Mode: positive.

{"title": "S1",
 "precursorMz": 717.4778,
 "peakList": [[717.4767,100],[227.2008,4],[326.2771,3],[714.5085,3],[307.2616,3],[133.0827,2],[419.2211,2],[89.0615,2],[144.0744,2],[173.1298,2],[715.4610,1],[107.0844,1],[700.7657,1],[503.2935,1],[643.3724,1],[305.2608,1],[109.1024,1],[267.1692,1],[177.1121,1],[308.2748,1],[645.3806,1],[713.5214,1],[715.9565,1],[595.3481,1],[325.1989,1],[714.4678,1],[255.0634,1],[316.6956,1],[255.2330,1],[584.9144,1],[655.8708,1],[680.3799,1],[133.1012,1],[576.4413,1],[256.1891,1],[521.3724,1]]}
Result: Ion formula probably C38H69O12+. This scan alone may not settle the call. Observed at 6.7 min.

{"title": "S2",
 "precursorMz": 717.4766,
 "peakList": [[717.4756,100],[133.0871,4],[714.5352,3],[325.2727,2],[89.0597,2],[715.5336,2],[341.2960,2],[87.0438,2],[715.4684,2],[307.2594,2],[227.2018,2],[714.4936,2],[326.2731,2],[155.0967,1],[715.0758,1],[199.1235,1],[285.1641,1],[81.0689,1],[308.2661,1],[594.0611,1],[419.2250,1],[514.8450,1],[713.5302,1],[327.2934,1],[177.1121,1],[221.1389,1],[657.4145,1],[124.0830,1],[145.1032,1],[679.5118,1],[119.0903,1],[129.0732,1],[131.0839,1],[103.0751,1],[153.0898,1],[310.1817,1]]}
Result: Ion formula probably C38H69O12+. This scan alone may not settle the call. Observed at 6.7 min.

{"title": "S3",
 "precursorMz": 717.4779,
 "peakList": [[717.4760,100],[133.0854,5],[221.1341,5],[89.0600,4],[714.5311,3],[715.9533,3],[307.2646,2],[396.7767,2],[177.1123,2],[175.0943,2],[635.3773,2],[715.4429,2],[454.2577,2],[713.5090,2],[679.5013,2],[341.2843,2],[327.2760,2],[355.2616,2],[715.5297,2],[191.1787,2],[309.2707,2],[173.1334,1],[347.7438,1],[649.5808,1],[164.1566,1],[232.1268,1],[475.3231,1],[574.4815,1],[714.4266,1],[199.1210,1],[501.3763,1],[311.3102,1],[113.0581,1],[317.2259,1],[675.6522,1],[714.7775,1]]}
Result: Ion formula probably C38H69O12+. Observed at 6.7 min.

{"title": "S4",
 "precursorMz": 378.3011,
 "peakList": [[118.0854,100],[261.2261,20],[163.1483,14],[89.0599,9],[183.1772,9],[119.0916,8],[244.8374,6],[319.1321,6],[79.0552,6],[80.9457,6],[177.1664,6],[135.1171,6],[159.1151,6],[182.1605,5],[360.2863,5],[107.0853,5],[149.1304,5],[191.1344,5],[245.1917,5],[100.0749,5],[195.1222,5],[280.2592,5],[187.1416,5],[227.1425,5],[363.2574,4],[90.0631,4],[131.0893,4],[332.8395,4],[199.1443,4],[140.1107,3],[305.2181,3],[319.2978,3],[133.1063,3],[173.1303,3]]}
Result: Ion formula probably C23H40NO3+. Likely class: Carboxylic acids and derivatives. Estimated probability 0.89. Observed at 6.7 min.
Peaks:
100.0749 C5H10NO+
107.0853 C8H11+
118.0854 C5H12NO2+
135.1171 C10H15+
163.1483 C12H19+

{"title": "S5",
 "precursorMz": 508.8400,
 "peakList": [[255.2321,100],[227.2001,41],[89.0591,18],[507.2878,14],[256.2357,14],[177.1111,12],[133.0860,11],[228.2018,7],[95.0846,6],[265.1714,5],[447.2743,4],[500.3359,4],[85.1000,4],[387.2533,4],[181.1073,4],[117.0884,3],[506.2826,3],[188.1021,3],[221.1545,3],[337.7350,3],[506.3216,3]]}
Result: By mass alone: 89.0591 C4H9O2+. Observed at 6.7 min.

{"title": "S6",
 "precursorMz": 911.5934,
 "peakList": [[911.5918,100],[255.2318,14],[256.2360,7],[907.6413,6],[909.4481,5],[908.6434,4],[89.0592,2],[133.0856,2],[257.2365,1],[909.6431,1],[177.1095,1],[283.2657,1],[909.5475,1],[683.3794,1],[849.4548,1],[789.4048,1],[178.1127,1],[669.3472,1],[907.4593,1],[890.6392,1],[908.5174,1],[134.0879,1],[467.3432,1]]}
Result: [M+Na]+ of C44H88O17; probably CCCCCCCCCCCCCC(=O)OCCOCCOCCOCCOCCOCCOCCOCCOCCOCCOCCOCCOCCOCCOCCO or a near isomer. Observed at 6.8 min.

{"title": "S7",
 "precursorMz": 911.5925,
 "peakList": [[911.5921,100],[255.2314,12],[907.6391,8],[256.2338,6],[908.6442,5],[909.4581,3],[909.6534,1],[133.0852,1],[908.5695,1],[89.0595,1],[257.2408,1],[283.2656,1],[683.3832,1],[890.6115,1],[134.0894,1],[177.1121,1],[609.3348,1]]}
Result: [M+Na]+ of C44H88O17; probably CCCCCCCCCCCCCC(=O)OCCOCCOCCOCCOCCOCCOCCOCCOCCOCCOCCOCCOCCOCCOCCO or a near isomer. Observed at 6.8 min.

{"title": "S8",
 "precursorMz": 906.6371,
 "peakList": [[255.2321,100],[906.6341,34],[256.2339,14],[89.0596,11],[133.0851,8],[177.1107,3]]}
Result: [M+NH4]+ of C44H88O17; probably CCCCCCCCCCCCCC(=O)OCCOCCOCCOCCOCCOCCOCCOCCOCCOCCOCCOCCOCCOCCOCCO or a near isomer. Likely class: Fatty Acyls. Estimated probability 0.78. Observed at 6.8 min.
Candidates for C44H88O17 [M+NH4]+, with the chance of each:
CCCCCCCCCCCCCC(=O)OCCOCCOCCOCCOCCOCCOCCOCCOCCOCCOCCOCCOCCOCCOCCO (78%)
not listed (22%)
Peaks:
89.0596 C4H9O2+
255.2321 C16H31O2+
906.6341 precursor

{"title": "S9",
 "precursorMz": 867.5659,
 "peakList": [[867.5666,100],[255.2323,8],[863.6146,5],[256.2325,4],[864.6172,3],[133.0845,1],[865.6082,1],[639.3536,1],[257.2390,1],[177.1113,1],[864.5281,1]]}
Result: Ion formula probably C42H84NaO16+. Another ion of the same compound would help confirm this. Observed at 6.8 min.

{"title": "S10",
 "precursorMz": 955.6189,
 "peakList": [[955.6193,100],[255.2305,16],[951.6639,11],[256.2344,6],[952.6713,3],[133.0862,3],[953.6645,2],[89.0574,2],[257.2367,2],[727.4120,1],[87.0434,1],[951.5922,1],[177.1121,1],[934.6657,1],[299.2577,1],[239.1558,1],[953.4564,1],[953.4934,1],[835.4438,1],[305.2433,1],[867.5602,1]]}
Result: The ion is C46H92NaO18+. Another ion of the same compound would help confirm this. Observed at 6.8 min.

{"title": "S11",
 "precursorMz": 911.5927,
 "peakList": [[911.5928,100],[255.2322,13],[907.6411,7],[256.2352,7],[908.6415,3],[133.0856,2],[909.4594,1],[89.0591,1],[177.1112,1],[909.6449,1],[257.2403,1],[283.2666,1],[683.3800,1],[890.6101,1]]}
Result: [M+Na]+ of C44H88O17; probably CCCCCCCCCCCCCC(=O)OCCOCCOCCOCCOCCOCCOCCOCCOCCOCCOCCOCCOCCOCCOCCO or a near isomer. Observed at 6.8 min.

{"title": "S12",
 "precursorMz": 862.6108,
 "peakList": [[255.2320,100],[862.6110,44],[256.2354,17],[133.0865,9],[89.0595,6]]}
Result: [M+NH4]+ of C42H84O16; probably CCCCCCCCCCCCCC(=O)OCCOCCOCCOCCOCCOCCOCCOCCOCCOCCOCCOCCOCCOCCO or a near isomer. Likely class: Fatty Acyls. Estimated probability 0.78. Observed at 6.8 min.
Candidates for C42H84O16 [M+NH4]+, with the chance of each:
CCCCCCCCCCCCCC(=O)OCCOCCOCCOCCOCCOCCOCCOCCOCCOCCOCCOCCOCCOCCO (78%)
not listed (22%)
Peaks:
89.0595 C4H9O2+
255.2320 C16H31O2+
862.6110 precursor

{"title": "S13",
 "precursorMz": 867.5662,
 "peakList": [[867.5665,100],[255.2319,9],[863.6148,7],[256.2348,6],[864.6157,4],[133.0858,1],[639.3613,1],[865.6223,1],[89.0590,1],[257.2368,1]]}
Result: Ion formula probably C42H84NaO16+. Another ion of the same compound would help confirm this. Observed at 6.8 min.

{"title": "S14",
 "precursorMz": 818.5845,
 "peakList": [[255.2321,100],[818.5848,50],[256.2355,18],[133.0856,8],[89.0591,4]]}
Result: [M+NH4]+ of C40H80O15; probably CCCCCCCCCCCCCC(=O)OCCOCCOCCOCCOCCOCCOCCOCCOCCOCCOCCOCCOCCO or a near isomer. Likely class: Fatty Acyls. Estimated probability 0.78. Observed at 6.8 min.
Candidates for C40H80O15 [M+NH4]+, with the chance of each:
CCCCCCCCCCCCCC(=O)OCCOCCOCCOCCOCCOCCOCCOCCOCCOCCOCCOCCOCCO (78%)
not listed (22%)
Peaks:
89.0591 C4H9O2+
255.2321 C16H31O2+
818.5848 precursor

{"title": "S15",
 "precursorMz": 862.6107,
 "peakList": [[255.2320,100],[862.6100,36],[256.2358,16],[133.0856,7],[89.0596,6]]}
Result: [M+NH4]+ of C42H84O16; probably CCCCCCCCCCCCCC(=O)OCCOCCOCCOCCOCCOCCOCCOCCOCCOCCOCCOCCOCCOCCO or a near isomer. Likely class: Fatty Acyls. Estimated probability 0.78. Observed at 6.8 min.
Candidates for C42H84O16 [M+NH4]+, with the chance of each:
CCCCCCCCCCCCCC(=O)OCCOCCOCCOCCOCCOCCOCCOCCOCCOCCOCCOCCOCCOCCO (78%)
not listed (22%)
Peaks:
89.0596 C4H9O2+
255.2320 C16H31O2+
862.6100 precursor

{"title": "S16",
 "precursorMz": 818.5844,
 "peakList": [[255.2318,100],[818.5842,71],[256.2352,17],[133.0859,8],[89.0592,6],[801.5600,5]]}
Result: [M+NH4]+ of C40H80O15; probably CCCCCCCCCCCCCC(=O)OCCOCCOCCOCCOCCOCCOCCOCCOCCOCCOCCOCCOCCO or a near isomer. Likely class: Fatty Acyls. Estimated probability 0.78. Observed at 6.8 min.
Candidates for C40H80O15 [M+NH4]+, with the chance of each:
CCCCCCCCCCCCCC(=O)OCCOCCOCCOCCOCCOCCOCCOCCOCCOCCOCCOCCOCCO (78%)
not listed (22%)
Peaks:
89.0592 C4H9O2+
255.2318 C16H31O2+
818.5842 precursor

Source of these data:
Source: Homo sapiens
Instrument: maXis impact HD
Preparation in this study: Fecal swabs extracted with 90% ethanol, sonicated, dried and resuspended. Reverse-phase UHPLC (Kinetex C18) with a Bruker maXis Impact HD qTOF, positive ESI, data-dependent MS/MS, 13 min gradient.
Material: stool (fecal swab)
Method: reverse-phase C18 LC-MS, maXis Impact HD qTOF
Extract: 90% ethanol-water
Study: American Gut Phase 1 - Metabolomics
Tags: human, stool, fecal, metabolome
